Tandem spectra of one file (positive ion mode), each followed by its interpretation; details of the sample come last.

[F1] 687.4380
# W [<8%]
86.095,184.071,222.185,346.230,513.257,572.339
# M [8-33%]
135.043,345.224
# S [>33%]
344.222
Tentative composition C42H59N2O6+. Likely class: Benzodioxoles. Estimated probability 0.86. Eluted at 7.4 min.
Peak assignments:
- 222.185 C14H24NO+
- 135.043 C8H7O2+
- 86.095 C5H12N+

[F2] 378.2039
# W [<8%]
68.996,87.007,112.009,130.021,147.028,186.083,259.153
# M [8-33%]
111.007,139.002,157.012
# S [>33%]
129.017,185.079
[M+Na]+ of C22H29NO3; best candidate, uncertain: Pipercide, CC(C)CNC(=O)C=CC=CCCCCC=Cc1ccc2c(c1)OCO2. Likely class: Benzodioxoles. Another ion of the same compound would help confirm this. Estimated probability 0.53. Eluted at 7.5 min.
Peak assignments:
- 111.007 C5H3O3+

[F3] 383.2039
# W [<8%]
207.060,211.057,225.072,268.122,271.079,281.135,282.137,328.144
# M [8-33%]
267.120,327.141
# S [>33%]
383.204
Likely Tributyl citrate, CCCCOC(=O)CC(O)(CC(=O)OCCCC)C(=O)OCCCC (C18H32O7, [M+Na]+). Likely class: Carboxylic acids and derivatives. Estimated probability 0.87. Eluted at 7.5 min.
Candidates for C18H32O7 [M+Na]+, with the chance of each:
- Tributyl citrate, CCCCOC(=O)CC(O)(CC(=O)OCCCC)C(=O)OCCCC (0.87)
- tris(2-methylpropyl) 2-hydroxypropane-1,2,3-tricarboxylate, CC(C)COC(=O)CC(O)(CC(=O)OCC(C)C)C(=O)OCC(C)C (0.06)
- not listed (0.07)
Peak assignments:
- 383.204 C18H32NaO7+ precursor
- 327.141 C14H24NaO7+ (C4H8 lost)
- 271.079 C10H16NaO7+
- 267.120 C12H20NaO5+
- 225.072 C9H14NaO5+
- 211.057 C8H12NaO5+
- 207.060 C9H12NaO4+

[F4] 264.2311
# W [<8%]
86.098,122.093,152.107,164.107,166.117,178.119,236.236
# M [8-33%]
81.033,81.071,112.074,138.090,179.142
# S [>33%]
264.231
A weak lead: FA 12:2 amide of piperidine, C17H29NO, [M+H]+. Estimated probability 0.59. Eluted at 7.9 min.
Peak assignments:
- 264.231 C17H30NO+ precursor
- 236.236 C16H30N+ (CO lost)
- 179.142 C12H19O+ (C5H11N lost)
- 178.119 C11H16NO+ (C6H14 lost)
- 164.107 C10H14NO+
- 152.107 C9H14NO+
- 138.090 C8H12NO+
- 112.074 C6H10NO+
- 81.071 C6H9+
- 81.033 C5H5O+

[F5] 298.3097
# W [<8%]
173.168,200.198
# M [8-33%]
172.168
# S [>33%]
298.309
Likely formula C19H39NO ([M+H]+, ion C19H40NO+). Estimated probability 0.79. Eluted at 8.9 min.
Candidates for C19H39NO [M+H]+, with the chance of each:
- N-nonyldecanamide, CCCCCCCCCNC(=O)CCCCCCCCC (0.22)
- N-(7-methyloctyl)decanamide, CCCCCCCCCC(=O)NCCCCCCC(C)C (0.04)
- 8-methyl-N-(7-methyloctyl)nonanamide, CC(C)CCCCCCNC(=O)CCCCCCC(C)C (0.03)
- not listed (0.71)
Peak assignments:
- 298.309 C19H40NO+ precursor
- 200.198 C12H26NO+ (C7H14 lost)
- 172.168 C10H22NO+

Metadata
Source given for the study: food metagenome
Mass spectrometer: maXis
Extract: ethanol-water (19:1)
Material: Turkey_NFS
Setting: solid material, frozen
Method: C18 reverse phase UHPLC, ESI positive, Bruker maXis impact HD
Project: GFOP - Food - Beverage - Data set 1
Tags: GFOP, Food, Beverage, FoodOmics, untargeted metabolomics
